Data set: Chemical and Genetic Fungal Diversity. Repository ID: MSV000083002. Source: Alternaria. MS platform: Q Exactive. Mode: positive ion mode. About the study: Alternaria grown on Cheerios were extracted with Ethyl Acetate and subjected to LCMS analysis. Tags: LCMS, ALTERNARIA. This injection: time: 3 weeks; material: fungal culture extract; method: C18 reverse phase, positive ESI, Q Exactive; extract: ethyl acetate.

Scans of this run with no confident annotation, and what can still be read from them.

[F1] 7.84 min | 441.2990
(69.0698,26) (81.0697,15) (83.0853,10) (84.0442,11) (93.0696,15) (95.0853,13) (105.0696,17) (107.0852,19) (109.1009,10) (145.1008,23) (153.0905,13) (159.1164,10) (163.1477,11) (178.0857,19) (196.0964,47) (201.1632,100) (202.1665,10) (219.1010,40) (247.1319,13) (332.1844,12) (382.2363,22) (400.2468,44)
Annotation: Ion formula C28H41O4+; adduct and structure open. This scan alone may not settle the call.
Assigned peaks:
- 69.0698 C5H9+
- 81.0697 C6H9+
- 83.0853 C6H11+
- 93.0696 C7H9+
- 95.0853 C7H11+
- 105.0696 C8H9+
- 107.0852 C8H11+
- 109.1009 C8H13+
- 145.1008 C11H13+
- 153.0905 C9H13O2+
- 159.1164 C12H15+
- 163.1477 C12H19+
- 201.1632 C15H21+
- 219.1010 C13H15O3+
- 247.1319 C15H19O3+

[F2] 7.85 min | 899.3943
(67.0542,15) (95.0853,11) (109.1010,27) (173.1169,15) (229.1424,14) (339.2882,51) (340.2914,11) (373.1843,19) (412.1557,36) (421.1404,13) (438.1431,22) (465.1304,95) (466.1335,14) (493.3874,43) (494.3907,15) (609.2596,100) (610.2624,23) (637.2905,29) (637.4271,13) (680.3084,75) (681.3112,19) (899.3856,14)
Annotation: Low-mass fragments fit 173.1169 C9H17O3+, 109.1010 C8H13+, 95.0853 C7H11+, 67.0542 C5H7+. No confident formula. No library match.

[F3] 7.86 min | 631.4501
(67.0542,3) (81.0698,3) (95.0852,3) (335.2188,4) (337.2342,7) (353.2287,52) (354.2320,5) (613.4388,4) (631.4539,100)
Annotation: Best ion formula, uncertain: C36H64NaO7+. This scan alone may not settle the call.
Assigned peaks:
- 67.0542 C5H7+
- 81.0698 C6H9+
- 95.0852 C7H11+
- 335.2188 C18H32NaO4+
- 337.2342 C18H34NaO4+
- 353.2287 C18H34NaO5+
- 631.4539 precursor

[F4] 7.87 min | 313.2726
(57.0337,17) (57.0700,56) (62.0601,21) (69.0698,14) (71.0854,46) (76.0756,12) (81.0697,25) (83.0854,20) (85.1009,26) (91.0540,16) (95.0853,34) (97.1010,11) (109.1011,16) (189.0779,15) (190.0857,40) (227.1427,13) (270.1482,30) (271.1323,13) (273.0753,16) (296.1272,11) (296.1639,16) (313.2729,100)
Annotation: A weak lead: MG 16:0, C19H38O4, [M+H-H2O]+.
Assigned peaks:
- 57.0337 C3H5O+
- 57.0700 C4H9+
- 69.0698 C5H9+
- 71.0854 C5H11+
- 81.0697 C6H9+
- 83.0854 C6H11+
- 85.1009 C6H13+
- 91.0540 C7H7+
- 95.0853 C7H11+
- 97.1010 C7H13+
- 109.1011 C8H13+
- 313.2729 precursor

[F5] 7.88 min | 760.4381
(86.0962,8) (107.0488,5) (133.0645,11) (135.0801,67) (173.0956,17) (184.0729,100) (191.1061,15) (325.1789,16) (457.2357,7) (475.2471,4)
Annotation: Low-mass fragments fit 135.0801 C9H11O+, 107.0488 C7H7O+, 86.0962 C5H12N+. No confident formula. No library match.

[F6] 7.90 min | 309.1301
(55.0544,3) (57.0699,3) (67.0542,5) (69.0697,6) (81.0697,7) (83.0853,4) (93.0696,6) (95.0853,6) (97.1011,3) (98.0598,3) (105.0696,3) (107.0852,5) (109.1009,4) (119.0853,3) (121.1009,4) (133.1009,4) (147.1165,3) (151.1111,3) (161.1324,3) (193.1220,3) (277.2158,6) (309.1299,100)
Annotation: Likely formula C14H22O6 ([M+Na]+, ion C14H22NaO6+).
Assigned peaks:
- 55.0544 C4H7+
- 57.0699 C4H9+
- 67.0542 C5H7+
- 69.0697 C5H9+
- 81.0697 C6H9+
- 83.0853 C6H11+
- 93.0696 C7H9+
- 95.0853 C7H11+
- 97.1011 C7H13+
- 105.0696 C8H9+
- 107.0852 C8H11+
- 109.1009 C8H13+
- 119.0853 C9H11+
- 121.1009 C9H13+
- 133.1009 C10H13+
- 147.1165 C11H15+
- 151.1111 C10H15O+
- 161.1324 C12H17+
- 193.1220 C12H17O2+
- 309.1299 precursor

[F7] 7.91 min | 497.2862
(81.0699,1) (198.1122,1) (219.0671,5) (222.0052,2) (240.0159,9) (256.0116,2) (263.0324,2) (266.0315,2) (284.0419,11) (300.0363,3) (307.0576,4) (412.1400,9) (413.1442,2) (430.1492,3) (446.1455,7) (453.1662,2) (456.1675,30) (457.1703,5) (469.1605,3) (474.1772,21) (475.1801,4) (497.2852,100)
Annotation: Ion formula C28H42NaO6+; adduct and structure open. This ion alone may not settle the call.

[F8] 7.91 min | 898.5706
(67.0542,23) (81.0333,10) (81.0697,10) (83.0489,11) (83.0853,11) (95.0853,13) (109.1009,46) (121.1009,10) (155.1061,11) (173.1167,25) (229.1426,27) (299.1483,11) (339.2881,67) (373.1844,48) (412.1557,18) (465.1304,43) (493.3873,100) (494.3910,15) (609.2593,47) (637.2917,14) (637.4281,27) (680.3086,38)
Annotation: Low-mass fragments fit 173.1167 C9H17O3+, 155.1061 C9H15O2+, 121.1009 C9H13+, 109.1009 C8H13+, 95.0853 C7H11+, 83.0853 C6H11+, 83.0489 C5H7O+, 81.0697 C6H9+, 81.0333 C5H5O+, 67.0542 C5H7+. No confident formula. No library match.

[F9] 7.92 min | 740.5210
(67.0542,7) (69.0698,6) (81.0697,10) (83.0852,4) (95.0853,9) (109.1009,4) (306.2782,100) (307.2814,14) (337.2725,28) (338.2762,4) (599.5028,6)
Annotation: Likely formula C41H74NO8P ([M+H]+, ion C41H75NO8P+).
Ranked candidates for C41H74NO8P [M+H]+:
- LNAPE 18:2/N-18:2, CCCCCC=CCC=CCCCCCCCC(=O)NCCOP(=O)(O)OCC(O)COC(=O)CCCCCCCC=CCC=CCCCCC: 0.30
- not listed: 0.70
Assigned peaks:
- 67.0542 C5H7+
- 69.0698 C5H9+
- 81.0697 C6H9+
- 83.0852 C6H11+
- 95.0853 C7H11+
- 109.1009 C8H13+
- 306.2782 C20H36NO+
- 337.2725 C21H37O3+
- 599.5028 C39H67O4+

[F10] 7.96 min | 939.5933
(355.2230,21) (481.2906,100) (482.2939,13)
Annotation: Likely formula C28H42O5 ([2M+Na]+, ion C56H84NaO10+). This ion alone may not settle the call.
Assigned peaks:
- 355.2230 C21H32NaO3+
- 481.2906 C28H42NaO5+

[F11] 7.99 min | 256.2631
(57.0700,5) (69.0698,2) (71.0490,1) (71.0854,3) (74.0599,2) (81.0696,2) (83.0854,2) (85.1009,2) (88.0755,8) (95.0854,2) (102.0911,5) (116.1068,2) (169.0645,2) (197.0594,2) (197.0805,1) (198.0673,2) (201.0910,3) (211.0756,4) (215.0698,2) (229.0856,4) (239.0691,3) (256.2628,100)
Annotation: Tentatively Palmitamide, CCCCCCCCCCCCCCCC(N)=O or a related isomer (C16H33NO, [M+H]+).
Ranked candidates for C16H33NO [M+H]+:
- Palmitamide, CCCCCCCCCCCCCCCC(N)=O: 0.56
- not listed: 0.44
Assigned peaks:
- 57.0700 C4H9+
- 69.0698 C5H9+
- 71.0490 C4H7O+
- 71.0854 C5H11+
- 74.0599 C3H8NO+
- 81.0696 C6H9+
- 83.0854 C6H11+
- 85.1009 C6H13+
- 88.0755 C4H10NO+
- 95.0854 C7H11+
- 102.0911 C5H12NO+
- 116.1068 C6H14NO+
- 256.2628 precursor

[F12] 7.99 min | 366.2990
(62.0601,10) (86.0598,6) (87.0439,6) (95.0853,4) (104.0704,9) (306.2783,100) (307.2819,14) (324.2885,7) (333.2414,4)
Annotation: Likely formula C22H39NO3 ([M+H]+, ion C22H40NO3+).
Ranked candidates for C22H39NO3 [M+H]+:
- CCCCCC=CCC=CCCCCCCCC(=O)NCCOC(C)=O (in silico): 0.22
- not listed: 0.78
Assigned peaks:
- 62.0601 C2H8NO+
- 86.0598 C4H8NO+
- 87.0439 C4H7O2+
- 95.0853 C7H11+
- 104.0704 C4H10NO2+
- 306.2783 C20H36NO+
- 324.2885 C20H38NO2+

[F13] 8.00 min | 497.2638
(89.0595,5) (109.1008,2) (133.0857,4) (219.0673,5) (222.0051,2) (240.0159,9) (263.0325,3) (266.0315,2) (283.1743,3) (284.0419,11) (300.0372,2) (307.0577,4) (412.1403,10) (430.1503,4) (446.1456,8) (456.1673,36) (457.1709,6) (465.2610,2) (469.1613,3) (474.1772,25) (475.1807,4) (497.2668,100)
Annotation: Low-mass fragments fit 133.0857 C6H13O3+, 109.1008 C8H13+, 89.0595 C4H9O2+. No confident formula. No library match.

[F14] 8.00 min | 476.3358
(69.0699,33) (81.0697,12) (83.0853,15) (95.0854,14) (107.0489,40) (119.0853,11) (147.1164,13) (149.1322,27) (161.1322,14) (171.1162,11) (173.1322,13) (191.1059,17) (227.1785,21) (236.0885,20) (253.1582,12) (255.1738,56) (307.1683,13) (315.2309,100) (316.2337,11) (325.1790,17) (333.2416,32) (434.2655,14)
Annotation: Best ion formula, uncertain: C28H46NO5+.
Assigned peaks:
- 69.0699 C5H9+
- 81.0697 C6H9+
- 83.0853 C6H11+
- 95.0854 C7H11+
- 107.0489 C7H7O+
- 119.0853 C9H11+
- 147.1164 C11H15+
- 149.1322 C11H17+
- 161.1322 C12H17+
- 171.1162 C13H15+
- 173.1322 C13H17+
- 191.1059 C12H15O2+
- 227.1785 C17H23+
- 253.1582 C18H21O+
- 255.1738 C18H23O+
- 315.2309 C21H31O2+
- 333.2416 C21H33O3+

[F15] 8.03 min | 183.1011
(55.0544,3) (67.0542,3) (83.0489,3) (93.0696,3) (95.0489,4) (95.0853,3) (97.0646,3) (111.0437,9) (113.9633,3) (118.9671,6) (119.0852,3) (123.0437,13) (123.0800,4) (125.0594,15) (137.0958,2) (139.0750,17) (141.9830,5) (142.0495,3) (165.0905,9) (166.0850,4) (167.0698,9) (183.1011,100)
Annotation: Likely formula C10H14O3 ([M+H]+, ion C10H15O3+).
Assigned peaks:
- 55.0544 C4H7+
- 67.0542 C5H7+
- 83.0489 C5H7O+
- 93.0696 C7H9+
- 95.0489 C6H7O+
- 95.0853 C7H11+
- 97.0646 C6H9O+
- 111.0437 C6H7O2+
- 119.0852 C9H11+
- 123.0437 C7H7O2+
- 123.0800 C8H11O+
- 125.0594 C7H9O2+
- 137.0958 C9H13O+
- 139.0750 C8H11O2+
- 165.0905 C10H13O2+
- 167.0698 C9H11O3+
- 183.1011 precursor
